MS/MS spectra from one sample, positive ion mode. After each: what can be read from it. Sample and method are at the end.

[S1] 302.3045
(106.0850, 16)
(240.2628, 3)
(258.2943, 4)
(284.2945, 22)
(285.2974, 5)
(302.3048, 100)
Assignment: Ion formula C18H40NO2+; adduct and structure open. Retention time: 6.4 min.

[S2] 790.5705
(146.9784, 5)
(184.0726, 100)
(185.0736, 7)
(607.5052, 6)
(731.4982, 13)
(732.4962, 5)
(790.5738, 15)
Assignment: Ion formula probably C44H82NNaO7P+. Likely class: Glycerophospholipids. Confidence 0.74. Retention time: 8.8 min.
Peak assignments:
731.4982 C41H73NaO7P+ (loss of C3H9N)
732.4962 C40H72NNaO7P+ (loss of C4H10)
790.5738 precursor

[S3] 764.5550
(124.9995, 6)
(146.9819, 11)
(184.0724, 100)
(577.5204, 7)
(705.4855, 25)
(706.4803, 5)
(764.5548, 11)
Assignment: Ion formula probably C42H80NNaO7P+. Confidence 0.64. Retention time: 9.0 min.
Peak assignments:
146.9819 C2H5NaO4P+
577.5204 C37H69O4+
705.4855 C39H71NaO7P+ (loss of C3H9N)
706.4803 C38H70NNaO7P+ (loss of C4H10)
764.5548 precursor

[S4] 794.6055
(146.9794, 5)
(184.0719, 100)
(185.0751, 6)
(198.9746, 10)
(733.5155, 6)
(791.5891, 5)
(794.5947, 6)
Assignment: Ion formula C46H85NO7P+; adduct and structure open. A better scan would help confirm this. Retention time: 9.6 min.

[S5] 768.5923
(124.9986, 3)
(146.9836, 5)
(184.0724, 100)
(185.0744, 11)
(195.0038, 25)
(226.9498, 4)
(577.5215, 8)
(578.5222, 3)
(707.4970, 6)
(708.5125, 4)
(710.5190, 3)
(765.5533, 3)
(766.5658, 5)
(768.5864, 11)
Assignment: Ion formula C44H83NO7P+; adduct and structure open. Likely class: Glycerophospholipids. A better scan would help confirm this. Confidence 0.94. Retention time: 9.8 min.
Peak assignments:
146.9836 C4H4O4P+
184.0724 C5H15NO4P+
577.5215 C37H69O4+
768.5864 precursor

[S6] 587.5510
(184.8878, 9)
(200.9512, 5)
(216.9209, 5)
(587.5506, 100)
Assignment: Reads as inorganic or metal-containing ion. A better scan would help confirm this. Confidence 0.78. Retention time: 10.1 min.

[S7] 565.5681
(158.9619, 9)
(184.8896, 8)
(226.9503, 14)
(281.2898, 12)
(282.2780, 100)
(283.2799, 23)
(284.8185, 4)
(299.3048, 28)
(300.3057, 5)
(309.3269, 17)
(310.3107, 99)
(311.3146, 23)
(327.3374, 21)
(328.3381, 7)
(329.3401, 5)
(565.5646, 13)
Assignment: [M+H]+ of C36H72N2O2; a weak lead is N-[2-(hexadecanoylamino)ethyl]octadecanamide, CCCCCCCCCCCCCCCCCC(=O)NCCNC(=O)CCCCCCCCCCCCCCC or something close to it. Likely class: Fatty Acyls. Confidence 0.52. Retention time: 10.2 min.
Candidates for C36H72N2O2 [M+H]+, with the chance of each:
N-[2-(hexadecanoylamino)ethyl]octadecanamide, CCCCCCCCCCCCCCCCCC(=O)NCCNC(=O)CCCCCCCCCCCCCCC: 0.42
other: 0.58
Peak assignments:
282.2780 C18H36NO+
299.3048 C18H39N2O+
309.3269 C20H41N2+
310.3107 C20H40NO+
327.3374 C20H43N2O+
565.5646 precursor

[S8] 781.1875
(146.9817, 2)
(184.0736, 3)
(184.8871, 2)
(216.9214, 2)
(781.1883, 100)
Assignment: Reads as siloxane background ion. A better scan would help confirm this. Confidence 0.93. Retention time: 10.5 min.

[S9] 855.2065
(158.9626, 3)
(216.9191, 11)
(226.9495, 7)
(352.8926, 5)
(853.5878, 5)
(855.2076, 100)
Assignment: Reads as siloxane background ion. A better scan would help confirm this. Confidence 0.93. Retention time: 10.9 min.

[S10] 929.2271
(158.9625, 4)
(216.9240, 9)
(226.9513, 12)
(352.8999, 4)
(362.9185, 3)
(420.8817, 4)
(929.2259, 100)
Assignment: Reads as siloxane background ion. A better scan would help confirm this. Confidence 0.93. Retention time: 11.4 min.

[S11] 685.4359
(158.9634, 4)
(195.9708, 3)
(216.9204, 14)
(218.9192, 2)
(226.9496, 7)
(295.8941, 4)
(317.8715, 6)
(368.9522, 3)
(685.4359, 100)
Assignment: Ion formula C42H63NaO4P+; adduct and structure open. Another ion of the same compound would help confirm this. Retention time: 11.7 min.

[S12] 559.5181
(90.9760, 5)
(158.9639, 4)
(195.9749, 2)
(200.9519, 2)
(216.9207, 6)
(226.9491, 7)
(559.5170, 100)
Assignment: Ion formula C34H68N2NaO2+; adduct and structure open. Another ion of the same compound would help confirm this. Retention time: 11.9 min.

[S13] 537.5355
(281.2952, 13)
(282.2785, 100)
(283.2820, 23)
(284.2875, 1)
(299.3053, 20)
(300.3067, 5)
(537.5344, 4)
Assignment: [M+H]+ of C34H68N2O2; a weak lead is N-[2-(hexadecanoylamino)ethyl]hexadecanamide, CCCCCCCCCCCCCCCC(=O)NCCNC(=O)CCCCCCCCCCCCCCC or something close to it. Likely class: Fatty Acyls. Confidence 0.68. Retention time: 12.0 min.
Candidates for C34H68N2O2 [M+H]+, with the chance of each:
N-[2-(hexadecanoylamino)ethyl]hexadecanamide, CCCCCCCCCCCCCCCC(=O)NCCNC(=O)CCCCCCCCCCCCCCC: 0.68
other: 0.32
Peak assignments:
281.2952 C18H37N2+
282.2785 C18H36NO+
299.3053 C18H39N2O+
537.5344 precursor

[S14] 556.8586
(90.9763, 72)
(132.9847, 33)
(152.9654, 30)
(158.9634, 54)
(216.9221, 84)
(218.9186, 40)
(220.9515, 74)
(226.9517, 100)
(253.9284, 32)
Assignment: Reads as inorganic or metal-containing ion. Confidence 0.80. Retention time: 12.2 min.

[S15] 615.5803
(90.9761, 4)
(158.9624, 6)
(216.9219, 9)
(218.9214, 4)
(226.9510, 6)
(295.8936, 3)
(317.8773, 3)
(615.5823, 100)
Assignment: Reads as inorganic or metal-containing ion. Confidence 0.80. Retention time: 12.3 min.

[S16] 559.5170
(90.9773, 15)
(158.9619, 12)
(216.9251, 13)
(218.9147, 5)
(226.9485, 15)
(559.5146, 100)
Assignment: Reads as inorganic or metal-containing ion. Confidence 0.80. Retention time: 12.6 min.

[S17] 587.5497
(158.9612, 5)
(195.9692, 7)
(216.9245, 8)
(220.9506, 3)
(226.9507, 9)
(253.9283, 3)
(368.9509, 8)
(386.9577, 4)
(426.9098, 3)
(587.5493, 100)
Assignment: Reads as inorganic or metal-containing ion. Confidence 0.80. Retention time: 13.0 min.

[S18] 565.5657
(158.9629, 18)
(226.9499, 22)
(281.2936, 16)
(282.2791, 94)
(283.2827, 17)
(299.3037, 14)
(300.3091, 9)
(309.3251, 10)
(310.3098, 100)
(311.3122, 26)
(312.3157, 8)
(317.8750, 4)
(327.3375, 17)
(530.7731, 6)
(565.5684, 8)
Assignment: [M+H]+ of C36H72N2O2; a weak lead is N-[2-(hexadecanoylamino)ethyl]octadecanamide, CCCCCCCCCCCCCCCCCC(=O)NCCNC(=O)CCCCCCCCCCCCCCC or something close to it. A better scan would help confirm this. Confidence 0.69. Retention time: 13.1 min.
Candidates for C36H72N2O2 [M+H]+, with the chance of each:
N-[2-(hexadecanoylamino)ethyl]octadecanamide, CCCCCCCCCCCCCCCCCC(=O)NCCNC(=O)CCCCCCCCCCCCCCC: 0.69
other: 0.31
Peak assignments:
281.2936 C18H37N2+
282.2791 C18H36NO+
309.3251 C20H41N2+
310.3098 C20H40NO+
327.3375 C20H43N2O+
565.5684 precursor

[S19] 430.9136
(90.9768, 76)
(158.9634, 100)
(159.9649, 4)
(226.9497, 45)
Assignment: Reads as inorganic or metal-containing ion. Confidence 0.80. Retention time: 13.2 min.

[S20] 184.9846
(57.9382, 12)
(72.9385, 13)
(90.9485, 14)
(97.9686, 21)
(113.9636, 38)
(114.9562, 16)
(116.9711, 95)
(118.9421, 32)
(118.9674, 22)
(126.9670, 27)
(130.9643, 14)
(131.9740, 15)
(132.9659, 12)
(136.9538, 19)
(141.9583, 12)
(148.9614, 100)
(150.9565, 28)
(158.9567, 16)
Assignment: Reads as inorganic or metal-containing ion. Confidence 0.80. Retention time: 13.3 min.

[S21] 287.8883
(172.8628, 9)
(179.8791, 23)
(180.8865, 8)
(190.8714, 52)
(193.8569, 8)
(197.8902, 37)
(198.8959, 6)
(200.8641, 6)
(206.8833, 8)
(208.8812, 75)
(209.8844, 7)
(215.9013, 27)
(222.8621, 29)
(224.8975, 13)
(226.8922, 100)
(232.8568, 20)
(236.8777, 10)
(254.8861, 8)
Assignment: Reads as inorganic or metal-containing ion. Confidence 0.80. Retention time: 13.3 min.

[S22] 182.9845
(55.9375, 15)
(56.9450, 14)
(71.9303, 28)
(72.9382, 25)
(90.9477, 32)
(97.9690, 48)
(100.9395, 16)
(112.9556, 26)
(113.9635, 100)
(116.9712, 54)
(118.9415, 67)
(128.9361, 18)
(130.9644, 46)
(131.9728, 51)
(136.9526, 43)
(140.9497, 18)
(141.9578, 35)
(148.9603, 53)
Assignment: Reads as inorganic or metal-containing ion. Confidence 0.80. Retention time: 13.3 min.

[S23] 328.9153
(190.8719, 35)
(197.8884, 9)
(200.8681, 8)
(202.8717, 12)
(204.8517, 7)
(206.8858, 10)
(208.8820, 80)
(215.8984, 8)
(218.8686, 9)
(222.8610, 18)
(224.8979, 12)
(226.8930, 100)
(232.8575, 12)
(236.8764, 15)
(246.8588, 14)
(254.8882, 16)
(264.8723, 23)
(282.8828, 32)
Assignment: Reads as inorganic or metal-containing ion. Confidence 0.80. Retention time: 13.3 min.

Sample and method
MS platform: maXis
Run type: blank
Method: C18 RP-UHPLC, positive ESI, maXis Impact
Project: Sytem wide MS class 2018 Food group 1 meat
